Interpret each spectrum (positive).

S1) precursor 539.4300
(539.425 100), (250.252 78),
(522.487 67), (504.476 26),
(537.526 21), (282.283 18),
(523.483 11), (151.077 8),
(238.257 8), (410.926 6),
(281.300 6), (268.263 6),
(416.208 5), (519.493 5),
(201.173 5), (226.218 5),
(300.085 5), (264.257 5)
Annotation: Best ion formula, uncertain: C32H59O6+. The call may need more than this one scan. Some main peaks are unassigned, so the spectrum may be mixed. Observed at 9.3 min.

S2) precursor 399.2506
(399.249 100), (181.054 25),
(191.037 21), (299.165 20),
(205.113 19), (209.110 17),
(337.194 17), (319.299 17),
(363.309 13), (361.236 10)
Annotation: The ion is C18H40O7P+. A better scan would help confirm this. Observed at 9.6 min.

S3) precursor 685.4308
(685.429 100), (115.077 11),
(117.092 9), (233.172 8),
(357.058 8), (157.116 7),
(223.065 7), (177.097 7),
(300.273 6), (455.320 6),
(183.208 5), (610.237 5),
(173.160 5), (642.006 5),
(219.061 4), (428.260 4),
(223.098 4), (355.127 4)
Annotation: Best ion formula, uncertain: C42H63NaO4P+. Another ion of the same compound would help confirm this. Observed at 9.2 min.

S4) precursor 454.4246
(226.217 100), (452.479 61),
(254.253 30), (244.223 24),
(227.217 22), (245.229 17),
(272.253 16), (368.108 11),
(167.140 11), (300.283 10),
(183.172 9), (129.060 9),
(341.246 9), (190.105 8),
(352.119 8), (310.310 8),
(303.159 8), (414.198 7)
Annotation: Best ion formula, uncertain: C28H56NO3+. A better scan would help confirm this. Some main peaks are unassigned, so the spectrum may be mixed. Observed at 9.2 min.

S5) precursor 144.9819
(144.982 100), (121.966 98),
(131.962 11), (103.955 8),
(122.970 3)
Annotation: Likely inorganic or metal-containing ion. Observed at 9.9 min.

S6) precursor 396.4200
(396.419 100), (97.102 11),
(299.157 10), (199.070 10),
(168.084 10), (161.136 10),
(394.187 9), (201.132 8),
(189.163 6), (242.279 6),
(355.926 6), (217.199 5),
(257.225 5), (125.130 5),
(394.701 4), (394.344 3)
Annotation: Best ion formula, uncertain: C26H54NO+. A better scan would help confirm this. Observed at 9.5 min.

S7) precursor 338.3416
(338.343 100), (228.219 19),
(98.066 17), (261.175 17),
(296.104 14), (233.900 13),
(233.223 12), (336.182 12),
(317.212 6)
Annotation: Best ion formula, uncertain: C22H44NO+. A better scan would help confirm this. Observed at 9.8 min.

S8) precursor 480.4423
(226.215 100) (C14H28NO+), (244.231 64),
(181.081 10), (363.165 10),
(245.229 9), (113.060 9) (C6H9O2+),
(191.065 9), (227.219 9),
(173.147 9), (464.475 7),
(309.307 7), (477.421 6),
(302.165 6), (327.061 6),
(223.160 5), (326.929 5),
(308.288 4), (443.163 4)
Annotation: Best ion formula, uncertain: C30H58NO3+. A better scan would help confirm this. Observed at 9.3 min.

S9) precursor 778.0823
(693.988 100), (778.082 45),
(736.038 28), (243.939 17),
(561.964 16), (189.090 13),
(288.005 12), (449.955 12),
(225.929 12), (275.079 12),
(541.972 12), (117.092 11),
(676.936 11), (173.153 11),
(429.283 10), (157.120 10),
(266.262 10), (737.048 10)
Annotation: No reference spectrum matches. Formula: undetermined. Mass differences fit C3H6 to 736.038. By mass alone: 117.092 C6H13O2+. Observed at 9.6 min.

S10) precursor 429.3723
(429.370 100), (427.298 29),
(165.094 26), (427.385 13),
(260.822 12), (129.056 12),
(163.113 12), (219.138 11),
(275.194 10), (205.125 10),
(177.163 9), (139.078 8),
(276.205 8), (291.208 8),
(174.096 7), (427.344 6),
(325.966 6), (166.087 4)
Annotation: The ion is C29H49O2+. A better scan would help confirm this. Observed at 9.2 min.

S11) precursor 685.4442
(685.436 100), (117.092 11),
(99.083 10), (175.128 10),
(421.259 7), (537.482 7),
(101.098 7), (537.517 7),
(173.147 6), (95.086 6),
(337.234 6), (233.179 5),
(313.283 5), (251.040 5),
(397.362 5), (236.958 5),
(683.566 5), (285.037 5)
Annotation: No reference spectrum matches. Formula: undetermined. By mass alone: 117.092 C6H13O2+, 95.086 C7H11+. Observed at 9.2 min.

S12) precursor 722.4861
(663.449 100) (C42H64O4P+ loss of C2H5NO), (495.266 60) (C30H40O4P+),
(439.199 52) (C26H32O4P+), (551.329 51) (C34H48O4P+),
(664.454 47), (383.138 41) (C22H24O4P+),
(607.391 33) (C38H56O4P+), (327.078 26),
(496.267 17), (665.457 17),
(608.389 16) (C37H55NO4P+), (440.207 13),
(552.331 13), (441.212 8),
(685.449 7), (497.264 7),
(720.602 7), (251.041 7)
Annotation: Best ion formula, uncertain: C44H69NO5P+. Observed at 9.2 min.

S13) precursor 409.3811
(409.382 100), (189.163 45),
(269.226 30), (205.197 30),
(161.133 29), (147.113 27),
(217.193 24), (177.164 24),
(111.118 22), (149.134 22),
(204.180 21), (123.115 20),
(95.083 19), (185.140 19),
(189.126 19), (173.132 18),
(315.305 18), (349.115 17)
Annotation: Best ion formula, uncertain: C30H49+. Observed at 9.2 min.

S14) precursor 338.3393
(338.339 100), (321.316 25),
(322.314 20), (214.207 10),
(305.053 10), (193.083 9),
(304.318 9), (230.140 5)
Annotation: Best ion formula, uncertain: C22H44NO+. Observed at 9.1 min.

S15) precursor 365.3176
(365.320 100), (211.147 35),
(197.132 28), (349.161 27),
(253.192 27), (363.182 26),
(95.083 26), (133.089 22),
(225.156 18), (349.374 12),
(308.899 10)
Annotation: Best ion formula, uncertain: C27H41+. A better scan would help confirm this. Observed at 9.3 min.

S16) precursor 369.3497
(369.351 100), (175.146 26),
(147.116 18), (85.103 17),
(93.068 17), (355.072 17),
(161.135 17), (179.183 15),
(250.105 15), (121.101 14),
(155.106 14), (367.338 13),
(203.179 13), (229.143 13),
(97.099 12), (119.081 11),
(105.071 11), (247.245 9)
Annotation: The ion is C27H45+. A better scan would help confirm this. Observed at 9.6 min.

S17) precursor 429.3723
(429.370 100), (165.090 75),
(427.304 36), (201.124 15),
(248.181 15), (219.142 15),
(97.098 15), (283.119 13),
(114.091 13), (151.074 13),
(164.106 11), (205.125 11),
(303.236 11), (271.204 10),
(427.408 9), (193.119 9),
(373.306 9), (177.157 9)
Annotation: Best ion formula, uncertain: C29H49O2+. Observed at 9.7 min.

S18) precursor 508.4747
(226.218 100) (C14H28NO+), (254.246 63) (C16H32NO+),
(244.229 38), (282.279 21) (C18H36NO+),
(265.191 15), (281.294 13),
(255.247 12), (272.253 12),
(181.171 11), (283.172 11),
(284.300 10), (99.047 9),
(107.088 9), (267.198 8),
(448.397 8), (466.497 8),
(272.809 8), (308.288 8)
Annotation: Best ion formula, uncertain: C32H62NO3+. A better scan would help confirm this. Observed at 9.8 min.

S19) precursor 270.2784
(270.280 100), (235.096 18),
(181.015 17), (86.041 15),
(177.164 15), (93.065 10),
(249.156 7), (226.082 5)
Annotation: The ion is C17H36NO+. A better scan would help confirm this. Observed at 9.8 min.

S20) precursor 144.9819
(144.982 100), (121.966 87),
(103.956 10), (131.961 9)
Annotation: Best ion formula, uncertain: C5H2N2NaS+. A better scan would help confirm this. Observed at 9.5 min.

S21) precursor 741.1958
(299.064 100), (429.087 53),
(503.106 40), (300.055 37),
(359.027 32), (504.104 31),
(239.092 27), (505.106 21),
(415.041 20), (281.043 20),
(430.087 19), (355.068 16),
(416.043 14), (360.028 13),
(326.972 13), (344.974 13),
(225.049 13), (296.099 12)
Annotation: Likely siloxane background ion. A better scan would help confirm this. Observed at 9.1 min.

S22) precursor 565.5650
(310.309 100) (C20H40NO+), (282.276 55),
(283.280 25), (299.306 23) (C18H39N2O+),
(309.322 23), (281.294 14) (C18H37N2+),
(562.322 12), (99.080 12) (C6H11O+),
(300.305 11), (563.332 10),
(463.387 10), (124.087 9),
(171.139 9) (C10H19O2+), (563.384 9),
(256.263 8) (C16H34NO+), (327.332 8),
(307.189 8), (441.057 7)
Annotation: Best ion formula, uncertain: C36H73N2O2+. Observed at 9.7 min.
Possible structures for C36H72N2O2 [M+H]+ (probability): 20% N-[2-(hexadecanoylamino)ethyl]octadecanamide, CCCCCCCCCCCCCCCCCC(=O)NCCNC(=O)CCCCCCCCCCCCCCC; 14% N-[4-(hexadecanoylamino)butyl]hexadecanamide, CCCCCCCCCCCCCCCC(=O)NCCCCNC(=O)CCCCCCCCCCCCCCC; 66% other

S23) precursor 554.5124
(264.268 100) (C18H34N+), (536.506 70) (C34H66NO3+ loss of H2O),
(537.504 39), (265.271 24),
(538.527 16), (518.510 13),
(252.266 11) (C17H34N+), (253.281 9),
(309.254 7), (109.063 7) (C7H9O+),
(300.292 7) (C18H38NO2+), (121.102 6) (C9H13+),
(516.409 6), (111.113 6),
(93.069 5) (C7H9+), (492.089 5),
(254.244 5), (285.126 5)
Annotation: Probably Cer 34:1;O3, C34H67NO4, as [M+H]+. Observed at 9.5 min.

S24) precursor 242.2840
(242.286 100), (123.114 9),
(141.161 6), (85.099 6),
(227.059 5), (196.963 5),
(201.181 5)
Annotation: The ion is C16H36N+. Observed at 9.9 min.

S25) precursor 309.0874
(268.061 100) (C15H11ClN3+ loss of C2H3N), (309.087 97) (C17H14ClN4+ precursor),
(204.021 30), (270.054 22),
(187.001 16), (228.014 13),
(206.022 13), (227.038 11) (C13H8ClN2+ loss of C4H6N2),
(197.002 10), (269.051 9),
(253.036 8), (229.034 8),
(90.975 7), (285.080 7),
(226.958 7), (210.010 7),
(186.006 7), (214.020 6)
Annotation: Best ion formula, uncertain: C17H14ClN4+. A better scan would help confirm this. Observed at 9.9 min.

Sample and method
Species: Homo sapiens
Acquired on: maXis
Preparation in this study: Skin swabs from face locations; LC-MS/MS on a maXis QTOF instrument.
Material: facial skin swab
Time: day 14, 0 hours after use
Treatment: Colgate facial cleanser
Dataset: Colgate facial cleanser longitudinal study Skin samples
Keywords: Facial cleanser, skin, temporal
Repository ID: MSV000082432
